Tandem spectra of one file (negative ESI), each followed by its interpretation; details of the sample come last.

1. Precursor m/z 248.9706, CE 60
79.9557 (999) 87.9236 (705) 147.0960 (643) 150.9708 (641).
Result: Likely inorganic or metal-containing ion. RT = 1.4 min

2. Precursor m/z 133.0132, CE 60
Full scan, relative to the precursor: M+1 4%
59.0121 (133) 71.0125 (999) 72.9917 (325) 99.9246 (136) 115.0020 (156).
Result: Ion formula probably C4H5O5-. RT = 1.8 min

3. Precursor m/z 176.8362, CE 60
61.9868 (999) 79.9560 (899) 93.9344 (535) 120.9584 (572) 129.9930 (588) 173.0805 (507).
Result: Likely inorganic or metal-containing ion. RT = 1.9 min

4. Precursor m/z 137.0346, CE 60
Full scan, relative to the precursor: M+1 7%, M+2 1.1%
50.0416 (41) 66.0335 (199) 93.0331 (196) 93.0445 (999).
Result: C6H5N2O2-; most likely C6H6N2O2 as [M-H]-. No structure assigned. RT = 2.3 min

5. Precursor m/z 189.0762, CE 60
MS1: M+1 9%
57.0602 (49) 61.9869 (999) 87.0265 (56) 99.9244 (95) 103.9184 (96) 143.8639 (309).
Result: Likely inorganic or metal-containing ion. RT = 2.8 min

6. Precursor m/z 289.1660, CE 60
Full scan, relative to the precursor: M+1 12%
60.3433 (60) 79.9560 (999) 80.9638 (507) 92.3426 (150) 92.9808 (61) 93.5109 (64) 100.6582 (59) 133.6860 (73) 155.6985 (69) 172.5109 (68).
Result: Ion formula probably C14H25O6-. Much of the strong signal is not assigned to this ion. RT = 2.9 min

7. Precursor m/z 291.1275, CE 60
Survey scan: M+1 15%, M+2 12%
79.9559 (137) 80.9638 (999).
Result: Ion formula probably C13H23O5S-. RT = 3.0 min

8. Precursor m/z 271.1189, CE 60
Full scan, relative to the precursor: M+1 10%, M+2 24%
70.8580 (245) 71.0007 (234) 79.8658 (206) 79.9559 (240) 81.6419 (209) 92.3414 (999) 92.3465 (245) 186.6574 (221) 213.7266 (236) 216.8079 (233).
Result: Ion formula probably C13H19O6-. Much of the strong signal is not assigned to this ion. RT = 3.1 min

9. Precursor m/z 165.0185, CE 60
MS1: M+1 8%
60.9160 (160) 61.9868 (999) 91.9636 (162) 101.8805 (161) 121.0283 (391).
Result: Likely inorganic or metal-containing ion. RT = 3.2 min

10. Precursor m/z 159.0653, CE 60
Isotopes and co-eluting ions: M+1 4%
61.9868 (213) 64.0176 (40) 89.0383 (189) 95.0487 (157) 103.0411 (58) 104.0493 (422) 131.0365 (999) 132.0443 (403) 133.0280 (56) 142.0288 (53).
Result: Precursor loses CH2O2 + H2O to 95.0487. Low-mass fragments fit 103.0411 C4H7O3-. No confident formula. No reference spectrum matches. RT = 3.2 min

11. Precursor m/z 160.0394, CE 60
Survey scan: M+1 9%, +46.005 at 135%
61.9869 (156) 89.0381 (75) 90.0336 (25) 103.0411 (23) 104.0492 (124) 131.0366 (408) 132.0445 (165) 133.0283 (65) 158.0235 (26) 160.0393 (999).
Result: Precursor loses HCN to 133.0283, CO to 132.0445. Low-mass fragments fit 103.0411 C4H7O3-. No confident formula. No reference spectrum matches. RT = 3.2 min

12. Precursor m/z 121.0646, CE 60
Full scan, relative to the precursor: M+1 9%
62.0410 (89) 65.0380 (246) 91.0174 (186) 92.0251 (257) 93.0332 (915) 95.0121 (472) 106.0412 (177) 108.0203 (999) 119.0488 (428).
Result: Precursor loses C2H4 to 93.0332. Low-mass fragments fit 106.0412 C5H4N3-. No confident formula. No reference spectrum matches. RT = 3.5 min

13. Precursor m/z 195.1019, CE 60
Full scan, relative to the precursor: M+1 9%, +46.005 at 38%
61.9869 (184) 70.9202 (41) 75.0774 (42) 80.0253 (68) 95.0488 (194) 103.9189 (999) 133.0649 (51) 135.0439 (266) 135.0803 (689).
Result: Precursor loses C2H4O2 to 135.0803. No confident formula. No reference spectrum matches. RT = 3.6 min

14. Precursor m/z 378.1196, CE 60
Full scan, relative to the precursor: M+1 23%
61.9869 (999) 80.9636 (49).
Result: Ion formula probably C18H20NO8-. RT = 3.7 min

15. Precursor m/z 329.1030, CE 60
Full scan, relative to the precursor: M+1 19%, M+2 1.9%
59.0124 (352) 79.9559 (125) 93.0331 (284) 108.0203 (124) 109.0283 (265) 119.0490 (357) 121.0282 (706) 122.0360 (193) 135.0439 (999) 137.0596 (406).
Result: Ion formula probably C18H17O6-. RT = 3.8 min

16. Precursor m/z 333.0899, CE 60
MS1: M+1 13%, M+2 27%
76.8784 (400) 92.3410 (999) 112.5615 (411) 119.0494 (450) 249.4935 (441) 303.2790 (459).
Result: Ion formula probably C18H18ClO4-. Another ion of the same compound would help confirm this. Much of the strong signal is not assigned to this ion. RT = 4.3 min

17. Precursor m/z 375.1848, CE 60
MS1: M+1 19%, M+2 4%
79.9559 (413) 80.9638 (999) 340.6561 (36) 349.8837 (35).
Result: Ion formula probably C18H31O6S-. RT = 4.5 min

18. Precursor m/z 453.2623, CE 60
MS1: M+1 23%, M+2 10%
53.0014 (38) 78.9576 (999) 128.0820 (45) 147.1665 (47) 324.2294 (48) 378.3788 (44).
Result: Ion formula probably C21H42O8P-. This scan alone may not settle the call. RT = 4.7 min

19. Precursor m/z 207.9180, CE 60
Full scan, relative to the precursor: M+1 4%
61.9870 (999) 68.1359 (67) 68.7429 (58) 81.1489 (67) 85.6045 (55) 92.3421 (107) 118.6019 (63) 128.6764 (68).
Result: Likely inorganic or metal-containing ion. This scan alone may not settle the call. RT = 5.2 min

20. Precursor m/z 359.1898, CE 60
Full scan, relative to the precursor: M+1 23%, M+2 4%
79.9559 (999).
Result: Ion formula probably C18H31O5S-. Another ion of the same compound would help confirm this. RT = 5.2 min

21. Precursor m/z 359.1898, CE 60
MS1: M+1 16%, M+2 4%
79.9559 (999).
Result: Ion formula probably C18H31O5S-. Another ion of the same compound would help confirm this. RT = 5.4 min

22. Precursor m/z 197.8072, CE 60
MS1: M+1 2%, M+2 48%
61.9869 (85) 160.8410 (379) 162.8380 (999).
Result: Likely inorganic or metal-containing ion. This scan alone may not settle the call. RT = 5.9 min

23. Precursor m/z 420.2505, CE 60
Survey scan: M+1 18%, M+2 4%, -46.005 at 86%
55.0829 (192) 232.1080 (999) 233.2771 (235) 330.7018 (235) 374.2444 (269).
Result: Ion formula probably C22H34N3O5-. This scan alone may not settle the call. RT = 6.0 min

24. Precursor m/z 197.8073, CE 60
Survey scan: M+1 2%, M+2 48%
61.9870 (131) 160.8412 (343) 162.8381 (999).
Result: Likely inorganic or metal-containing ion. This scan alone may not settle the call. RT = 6.2 min

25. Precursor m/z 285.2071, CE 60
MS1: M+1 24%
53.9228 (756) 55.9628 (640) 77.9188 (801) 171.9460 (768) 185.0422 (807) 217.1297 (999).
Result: Ion formula probably C16H29O4-. Much of the strong signal is not assigned to this ion. RT = 6.7 min

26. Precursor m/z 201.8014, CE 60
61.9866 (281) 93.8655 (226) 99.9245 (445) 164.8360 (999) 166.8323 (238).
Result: Likely inorganic or metal-containing ion. RT = 6.9 min

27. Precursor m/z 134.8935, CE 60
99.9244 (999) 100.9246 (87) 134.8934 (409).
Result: Likely inorganic or metal-containing ion. RT = 7.3 min

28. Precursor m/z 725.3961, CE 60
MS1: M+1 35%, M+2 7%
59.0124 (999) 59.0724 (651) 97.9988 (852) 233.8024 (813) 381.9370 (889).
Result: Ion formula probably C39H57N4O7S-. Much of the strong signal is not assigned to this ion. RT = 7.3 min

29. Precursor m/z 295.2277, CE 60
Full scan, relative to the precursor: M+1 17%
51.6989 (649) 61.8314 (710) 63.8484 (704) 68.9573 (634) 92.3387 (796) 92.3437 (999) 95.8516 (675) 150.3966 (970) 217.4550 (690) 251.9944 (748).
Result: Ion formula probably C18H31O3-. Much of the strong signal is not assigned to this ion. RT = 7.3 min

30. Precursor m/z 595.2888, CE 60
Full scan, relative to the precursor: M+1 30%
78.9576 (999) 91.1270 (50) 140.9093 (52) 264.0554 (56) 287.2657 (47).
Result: Ion formula probably C27H48O12P-. RT = 8.3 min

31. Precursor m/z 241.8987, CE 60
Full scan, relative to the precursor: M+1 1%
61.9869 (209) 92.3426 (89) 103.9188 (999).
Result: Likely inorganic or metal-containing ion. This scan alone may not settle the call. RT = 8.4 min

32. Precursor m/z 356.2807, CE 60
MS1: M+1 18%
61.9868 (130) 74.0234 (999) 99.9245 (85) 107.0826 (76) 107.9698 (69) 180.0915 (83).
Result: Ion formula probably C20H38NO4-. RT = 9.5 min

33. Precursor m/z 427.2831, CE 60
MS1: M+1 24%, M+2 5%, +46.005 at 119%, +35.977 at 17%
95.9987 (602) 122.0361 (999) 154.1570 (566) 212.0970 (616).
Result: Ion formula probably C25H40NaO4-. Another ion of the same compound would help confirm this. RT = 9.6 min

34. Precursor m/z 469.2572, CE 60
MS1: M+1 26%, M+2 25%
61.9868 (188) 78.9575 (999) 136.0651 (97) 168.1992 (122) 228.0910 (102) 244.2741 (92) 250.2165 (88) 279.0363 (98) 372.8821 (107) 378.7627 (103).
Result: Ion formula probably C21H42O9P-. Much of the strong signal is not assigned to this ion. RT = 10.3 min

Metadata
Instrument: Thermo Q Exactive Orbitrap
Run type: pooled QC
Sample metadata: material: Feces; chromatography: Reversed phase; ACQUITY UPLC HSS T3 (100 x 2.1mm, 1.8um); duration: 2 weeks
Data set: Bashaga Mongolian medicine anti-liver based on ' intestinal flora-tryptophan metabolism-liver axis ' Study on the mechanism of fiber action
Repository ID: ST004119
